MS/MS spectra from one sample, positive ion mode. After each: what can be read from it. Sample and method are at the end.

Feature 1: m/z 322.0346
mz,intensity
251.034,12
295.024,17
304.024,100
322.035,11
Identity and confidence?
Mass differences fit H2O to 304.024, HCN to 295.024. Formula candidates: C9H12N3O8S+, score 0.24; C12H13NNaO6S+, score 0.09. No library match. tR 95.0 min.

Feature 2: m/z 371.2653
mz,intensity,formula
227.176,2,
244.202,10,C12H26N3O2+ (C6H9NO2 lost)
336.228,7,C18H30N3O3+ (H2O + NH3 lost)
337.212,24,
352.908,4,
353.255,6,C18H33N4O3+ (H2O lost)
354.239,100,C18H32N3O4+ (NH3 lost)
355.070,3,
Which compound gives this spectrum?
Tentatively N'-[6-[(6-amino-6-oxohexanoyl)amino]hexyl]hexanediamide, NC(=O)CCCCC(=O)NCCCCCCNC(=O)CCCCC(N)=O or a related isomer (C18H34N4O4, [M+H]+). Confidence 0.50. tR 95.1 min.
Possible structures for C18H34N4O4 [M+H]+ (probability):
- N'-[6-[(6-amino-6-oxohexanoyl)amino]hexyl]hexanediamide, NC(=O)CCCCC(=O)NCCCCCCNC(=O)CCCCC(N)=O (0.39)
- none of these (0.61)

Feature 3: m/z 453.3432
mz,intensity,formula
209.165,11,C12H21N2O+
210.149,3,
226.191,5,C12H24N3O+
336.228,11,C18H30N3O3+ (C6H15NO lost)
417.323,3,
435.333,100,C24H43N4O3+ (H2O lost)
453.344,30,C24H45N4O4+ precursor
Annotation?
Tentatively O=C1CCCCC(=O)NCCCCCCNC(=O)CCCCC(=O)NCCCCCCN1 (C24H44N4O4, [M+H]+). Likely class: Lactams. Confidence 0.64. tR 95.3 min.
Possible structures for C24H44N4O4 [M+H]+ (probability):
- O=C1CCCCC(=O)NCCCCCCNC(=O)CCCCC(=O)NCCCCCCN1 (0.64)
- O=C1CCCCCNC(=O)CCCCCNC(=O)CCCCCNC(=O)CCCCCN1 (0.08)
- none of these (0.28)

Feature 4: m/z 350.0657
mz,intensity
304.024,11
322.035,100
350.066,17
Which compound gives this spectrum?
Mass differences fit C2H4 to 322.035, C2H6O to 304.024. Formula candidates: C19H12NO6+, score 0.45. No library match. tR 95.4 min.

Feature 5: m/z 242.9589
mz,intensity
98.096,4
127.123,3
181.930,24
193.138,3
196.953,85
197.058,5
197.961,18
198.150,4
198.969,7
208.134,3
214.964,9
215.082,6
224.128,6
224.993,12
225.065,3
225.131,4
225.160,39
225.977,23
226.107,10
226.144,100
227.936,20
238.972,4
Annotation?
Likely metal adduct ion. Confidence 0.60. tR 95.5 min.

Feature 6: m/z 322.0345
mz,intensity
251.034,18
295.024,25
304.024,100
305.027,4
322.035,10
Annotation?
Mass differences fit H2O to 304.024, HCN to 295.024. Formula candidates: C9H12N3O8S+, score 0.24. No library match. tR 95.7 min.

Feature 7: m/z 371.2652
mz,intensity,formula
227.175,2,
244.202,10,C12H26N3O2+ (C6H9NO2 lost)
336.228,6,C18H30N3O3+ (H2O + NH3 lost)
337.212,23,
352.908,4,
353.255,6,C18H33N4O3+ (H2O lost)
354.239,100,C18H32N3O4+ (NH3 lost)
355.070,3,
Which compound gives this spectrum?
Tentatively N'-[6-[(6-amino-6-oxohexanoyl)amino]hexyl]hexanediamide, NC(=O)CCCCC(=O)NCCCCCCNC(=O)CCCCC(N)=O or a related isomer (C18H34N4O4, [M+H]+). Confidence 0.50. tR 95.7 min.
Possible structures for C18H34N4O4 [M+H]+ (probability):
- N'-[6-[(6-amino-6-oxohexanoyl)amino]hexyl]hexanediamide, NC(=O)CCCCC(=O)NCCCCCCNC(=O)CCCCC(N)=O (0.39)
- none of these (0.61)

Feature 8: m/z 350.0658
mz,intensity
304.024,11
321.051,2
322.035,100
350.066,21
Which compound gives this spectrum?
Mass differences fit C2H4 to 322.035, C2H6O to 304.024. Formula candidates: C19H12NO6+, score 0.47. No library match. tR 96.0 min.

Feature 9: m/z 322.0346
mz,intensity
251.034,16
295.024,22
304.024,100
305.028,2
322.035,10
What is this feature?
Mass differences fit H2O to 304.024, HCN to 295.024. Formula candidates: C9H12N3O8S+, score 0.29; C12H13NNaO6S+, score 0.15. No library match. tR 96.4 min.

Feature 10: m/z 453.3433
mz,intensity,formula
209.166,12,C12H21N2O+
210.150,3,
226.192,5,C12H24N3O+
336.229,12,C18H30N3O3+ (C6H15NO lost)
417.324,3,
435.335,100,C24H43N4O3+ (H2O lost)
453.345,37,C24H45N4O4+ precursor
Which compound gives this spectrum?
Tentatively O=C1CCCCC(=O)NCCCCCCNC(=O)CCCCC(=O)NCCCCCCN1 (C24H44N4O4, [M+H]+). Likely class: Lactams. Confidence 0.64. tR 96.5 min.
Possible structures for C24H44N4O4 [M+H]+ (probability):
- O=C1CCCCC(=O)NCCCCCCNC(=O)CCCCC(=O)NCCCCCCN1 (0.64)
- O=C1CCCCCNC(=O)CCCCCNC(=O)CCCCCNC(=O)CCCCCN1 (0.08)
- none of these (0.28)

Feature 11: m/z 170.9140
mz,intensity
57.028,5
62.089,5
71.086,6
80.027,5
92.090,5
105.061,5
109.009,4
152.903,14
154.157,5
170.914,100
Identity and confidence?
Ion formula probably C2H3Cl3NaO+. tR 96.5 min.

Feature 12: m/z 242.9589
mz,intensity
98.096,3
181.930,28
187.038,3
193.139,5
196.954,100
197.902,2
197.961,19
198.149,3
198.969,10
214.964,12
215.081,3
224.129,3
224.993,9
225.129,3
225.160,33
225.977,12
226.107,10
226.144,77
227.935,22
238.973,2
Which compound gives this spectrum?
Likely metal adduct ion. Confidence 0.60. tR 96.6 min.

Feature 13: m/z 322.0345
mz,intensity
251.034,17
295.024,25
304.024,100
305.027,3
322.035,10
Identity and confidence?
Mass differences fit H2O to 304.024, HCN to 295.024. Formula candidates: C9H12N3O8S+, score 0.25. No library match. tR 97.0 min.

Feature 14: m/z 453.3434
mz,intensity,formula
209.165,11,C12H21N2O+
210.149,3,
226.191,5,C12H24N3O+
336.228,11,C18H30N3O3+ (C6H15NO lost)
417.322,3,
435.332,100,C24H43N4O3+ (H2O lost)
453.343,23,C24H45N4O4+ precursor
Identity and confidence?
Tentatively O=C1CCCCC(=O)NCCCCCCNC(=O)CCCCC(=O)NCCCCCCN1 (C24H44N4O4, [M+H]+). Likely class: Lactams. Confidence 0.64. tR 97.0 min.
Possible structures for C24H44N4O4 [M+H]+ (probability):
- O=C1CCCCC(=O)NCCCCCCNC(=O)CCCCC(=O)NCCCCCCN1 (0.64)
- O=C1CCCCCNC(=O)CCCCCNC(=O)CCCCCNC(=O)CCCCCN1 (0.08)
- none of these (0.28)

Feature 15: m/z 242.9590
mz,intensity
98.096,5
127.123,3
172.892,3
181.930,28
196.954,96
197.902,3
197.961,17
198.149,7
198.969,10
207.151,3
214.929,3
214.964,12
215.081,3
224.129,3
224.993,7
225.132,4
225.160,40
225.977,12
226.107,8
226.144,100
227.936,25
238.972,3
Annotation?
Likely metal adduct ion. Confidence 0.60. tR 97.1 min.

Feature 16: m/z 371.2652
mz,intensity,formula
227.176,2,
244.202,11,C12H26N3O2+ (C6H9NO2 lost)
336.228,6,C18H30N3O3+ (H2O + NH3 lost)
337.212,23,
352.908,4,
353.255,6,C18H33N4O3+ (H2O lost)
354.239,100,C18H32N3O4+ (NH3 lost)
355.070,3,
Best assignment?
Tentatively N'-[6-[(6-amino-6-oxohexanoyl)amino]hexyl]hexanediamide, NC(=O)CCCCC(=O)NCCCCCCNC(=O)CCCCC(N)=O or a related isomer (C18H34N4O4, [M+H]+). Confidence 0.50. tR 97.4 min.
Possible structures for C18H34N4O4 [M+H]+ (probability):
- N'-[6-[(6-amino-6-oxohexanoyl)amino]hexyl]hexanediamide, NC(=O)CCCCC(=O)NCCCCCCNC(=O)CCCCC(N)=O (0.39)
- none of these (0.61)

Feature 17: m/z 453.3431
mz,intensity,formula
209.166,12,C12H21N2O+
210.150,3,
226.192,5,C12H24N3O+
336.229,12,C18H30N3O3+ (C6H15NO lost)
417.324,3,
435.334,100,C24H43N4O3+ (H2O lost)
453.345,34,C24H45N4O4+ precursor
What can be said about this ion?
Tentatively O=C1CCCCC(=O)NCCCCCCNC(=O)CCCCC(=O)NCCCCCCN1 (C24H44N4O4, [M+H]+). Likely class: Lactams. Confidence 0.64. tR 97.5 min.
Possible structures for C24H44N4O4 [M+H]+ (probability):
- O=C1CCCCC(=O)NCCCCCCNC(=O)CCCCC(=O)NCCCCCCN1 (0.64)
- O=C1CCCCCNC(=O)CCCCCNC(=O)CCCCCNC(=O)CCCCCN1 (0.08)
- none of these (0.28)

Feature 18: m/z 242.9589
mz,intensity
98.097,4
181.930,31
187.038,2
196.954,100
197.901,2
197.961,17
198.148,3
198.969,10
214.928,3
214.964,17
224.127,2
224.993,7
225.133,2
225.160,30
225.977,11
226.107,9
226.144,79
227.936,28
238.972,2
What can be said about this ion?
Likely metal adduct ion. Confidence 0.60. tR 97.7 min.

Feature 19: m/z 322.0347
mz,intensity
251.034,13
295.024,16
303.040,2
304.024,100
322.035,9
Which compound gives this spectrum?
Mass differences fit H2O to 304.024, HCN to 295.024. Formula candidates: C9H12N3O8S+, score 0.24; C12H13NNaO6S+, score 0.16. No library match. tR 97.7 min.

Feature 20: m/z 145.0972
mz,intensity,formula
51.941,6,
59.014,6,
82.107,6,
100.112,24,
105.935,10,
116.996,9,
117.995,27,
120.024,9,
126.159,6,
128.071,100,C6H10NO2+ (NH3 lost)
Annotation?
Tentatively Adipamide, NC(=O)CCCCC(N)=O (C6H12N2O2, [M+H]+). Confidence 0.60. tR 97.7 min.
Possible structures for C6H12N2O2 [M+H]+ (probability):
- Adipamide, NC(=O)CCCCC(N)=O (0.60)
- none of these (0.40)

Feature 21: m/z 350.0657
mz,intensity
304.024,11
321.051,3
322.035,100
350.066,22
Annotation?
Mass differences fit C2H4 to 322.035, C2H6O to 304.024. Formula candidates: C19H12NO6+, score 0.51. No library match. tR 97.7 min.

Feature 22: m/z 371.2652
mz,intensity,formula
227.176,2,
244.202,11,C12H26N3O2+ (C6H9NO2 lost)
336.228,7,C18H30N3O3+ (H2O + NH3 lost)
337.212,24,
352.908,3,
353.255,5,C18H33N4O3+ (H2O lost)
354.239,100,C18H32N3O4+ (NH3 lost)
355.070,3,
Best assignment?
Tentatively N'-[6-[(6-amino-6-oxohexanoyl)amino]hexyl]hexanediamide, NC(=O)CCCCC(=O)NCCCCCCNC(=O)CCCCC(N)=O or a related isomer (C18H34N4O4, [M+H]+). Confidence 0.50. tR 98.0 min.
Possible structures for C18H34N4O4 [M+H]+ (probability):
- N'-[6-[(6-amino-6-oxohexanoyl)amino]hexyl]hexanediamide, NC(=O)CCCCC(=O)NCCCCCCNC(=O)CCCCC(N)=O (0.39)
- none of these (0.61)

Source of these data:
Source given for the study: environmental samples
MS platform: LTQ Orbitrap Velos Pro
Material: stream water
Health: hydraulic fracturing impacted
Time: day 0
Microcosm type: abiotic
Treatment: DBNPA biocide
Setting: Alex Branch stream
Data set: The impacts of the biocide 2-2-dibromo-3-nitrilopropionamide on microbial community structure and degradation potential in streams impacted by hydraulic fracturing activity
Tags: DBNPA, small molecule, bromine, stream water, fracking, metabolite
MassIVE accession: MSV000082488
